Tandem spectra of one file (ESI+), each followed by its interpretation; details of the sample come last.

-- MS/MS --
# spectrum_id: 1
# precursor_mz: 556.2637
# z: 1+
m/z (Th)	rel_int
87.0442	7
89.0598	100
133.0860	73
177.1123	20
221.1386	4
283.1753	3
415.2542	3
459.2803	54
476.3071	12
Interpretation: [M+NH4]+ of C20H42O14S; best candidate, uncertain: O=S(=O)(O)OCCOCCOCCOCCOCCOCCOCCOCCOCCOCCO. Class: Organic sulfuric acids and derivatives. Confidence 0.65. Retention 194 s.
Structure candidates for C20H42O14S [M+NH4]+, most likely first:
O=S(=O)(O)OCCOCCOCCOCCOCCOCCOCCOCCOCCOCCO: 65%
none of these: 35%

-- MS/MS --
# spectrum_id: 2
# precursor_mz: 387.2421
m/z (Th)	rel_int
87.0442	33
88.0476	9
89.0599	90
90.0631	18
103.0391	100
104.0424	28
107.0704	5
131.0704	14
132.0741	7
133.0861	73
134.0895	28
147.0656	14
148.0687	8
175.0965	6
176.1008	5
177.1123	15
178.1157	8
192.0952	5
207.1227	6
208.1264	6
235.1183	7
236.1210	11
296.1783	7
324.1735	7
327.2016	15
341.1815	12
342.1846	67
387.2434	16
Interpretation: Ion C16H36NO9+, likely [M+NH4]+ of C16H32O9; structure open. What was isolated is the M+1 isotope of that ion. Confidence 0.86. Retention 203 s.

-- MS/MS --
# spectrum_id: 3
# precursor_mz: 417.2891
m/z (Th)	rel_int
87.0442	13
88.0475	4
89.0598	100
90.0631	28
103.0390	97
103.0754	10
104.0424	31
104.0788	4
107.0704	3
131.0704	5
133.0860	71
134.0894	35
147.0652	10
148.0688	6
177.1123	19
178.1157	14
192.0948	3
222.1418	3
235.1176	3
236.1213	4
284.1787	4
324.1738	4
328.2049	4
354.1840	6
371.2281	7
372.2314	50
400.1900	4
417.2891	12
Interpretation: Ion C18H42NO9+, likely [M+NH4]+ of C18H38O9; structure open. Class: Organooxygen compounds. What was isolated is the M+1 isotope of that ion. Confidence 0.90. Retention 217 s.

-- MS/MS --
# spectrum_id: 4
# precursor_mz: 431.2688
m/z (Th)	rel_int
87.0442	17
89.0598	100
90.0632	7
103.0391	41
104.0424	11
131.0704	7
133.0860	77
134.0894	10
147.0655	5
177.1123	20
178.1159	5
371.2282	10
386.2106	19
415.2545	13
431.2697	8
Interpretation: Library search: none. Formula candidates: C20H39N4O4S+, score 0.43. Precursor loses C2H7N to 386.2106. By mass alone: 131.0704 C6H11O3+, 103.0391 C4H7O3+, 89.0598 C4H9O2+, 87.0442 C4H7O2+. Commonly read as 89.0598 (polyethylene glycol unit), though other structures fit. Retention 225 s.

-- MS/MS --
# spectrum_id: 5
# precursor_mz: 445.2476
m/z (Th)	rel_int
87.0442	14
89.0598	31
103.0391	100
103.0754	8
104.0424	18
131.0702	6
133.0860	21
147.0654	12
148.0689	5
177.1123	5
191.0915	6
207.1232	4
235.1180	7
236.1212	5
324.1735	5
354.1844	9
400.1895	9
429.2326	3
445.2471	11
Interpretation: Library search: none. No formula scored well. By mass alone: 147.0654 C6H11O4+, 131.0702 C6H11O3+, 103.0754 C5H11O2+, 103.0391 C4H7O3+, 89.0598 C4H9O2+, 87.0442 C4H7O2+. Commonly read as 89.0598 (polyethylene glycol unit), though other structures fit. Retention 231 s.

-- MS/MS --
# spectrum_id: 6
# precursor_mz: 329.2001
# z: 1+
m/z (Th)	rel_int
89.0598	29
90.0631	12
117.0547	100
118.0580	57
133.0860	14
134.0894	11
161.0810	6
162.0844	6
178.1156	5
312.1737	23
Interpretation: Tentatively COC(=O)COCCOCCOCCOCCOCCO or a related isomer (C13H26O8, [M+NH4]+). What was isolated is the M+1 isotope of that ion. Confidence 0.51. Retention 231 s.

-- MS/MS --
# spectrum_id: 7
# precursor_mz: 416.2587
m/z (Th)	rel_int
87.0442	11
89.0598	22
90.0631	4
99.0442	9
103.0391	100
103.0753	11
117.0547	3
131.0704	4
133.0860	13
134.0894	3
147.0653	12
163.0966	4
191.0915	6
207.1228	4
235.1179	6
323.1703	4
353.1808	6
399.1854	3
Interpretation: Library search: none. No formula scored well. By mass alone: 147.0653 C6H11O4+, 103.0753 C5H11O2+, 103.0391 C4H7O3+, 99.0442 C5H7O2+, 89.0598 C4H9O2+, 87.0442 C4H7O2+. Commonly read as 89.0598 (polyethylene glycol unit), though other structures fit. Retention 232 s.

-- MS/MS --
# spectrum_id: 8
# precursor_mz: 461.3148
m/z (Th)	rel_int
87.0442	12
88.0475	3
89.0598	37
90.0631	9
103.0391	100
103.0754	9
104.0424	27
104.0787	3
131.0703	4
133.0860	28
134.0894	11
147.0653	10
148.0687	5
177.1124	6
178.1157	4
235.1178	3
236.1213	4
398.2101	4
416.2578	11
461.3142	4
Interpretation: Ion C20H46NO10+, likely [M+NH4]+ of C20H42O10; structure open. Class: Organooxygen compounds. What was isolated is the M+1 isotope of that ion. Confidence 0.70. Retention 234 s.

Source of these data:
Source given for the study: environmental samples
MS platform: Q Exactive
Study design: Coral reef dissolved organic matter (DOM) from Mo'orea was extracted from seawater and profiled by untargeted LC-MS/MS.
Material: seawater DOM (PPL extract)
Setting: coral reef, Mo'orea
Method: Q Exactive LC-MS/MS, PPL extract
Study: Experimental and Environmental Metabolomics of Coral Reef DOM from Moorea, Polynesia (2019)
